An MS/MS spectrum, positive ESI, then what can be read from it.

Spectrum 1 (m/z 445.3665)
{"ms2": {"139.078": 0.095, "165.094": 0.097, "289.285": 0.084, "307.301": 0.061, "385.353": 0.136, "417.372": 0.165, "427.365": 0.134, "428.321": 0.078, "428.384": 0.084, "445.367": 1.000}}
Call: Ion formula probably C29H49O3+. Eluted at 535 s.

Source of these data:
Source: Homo sapiens
Material: postmortem serum
Clinical group: Sudden Infant Death Syndrome
Method: positive mode
Title: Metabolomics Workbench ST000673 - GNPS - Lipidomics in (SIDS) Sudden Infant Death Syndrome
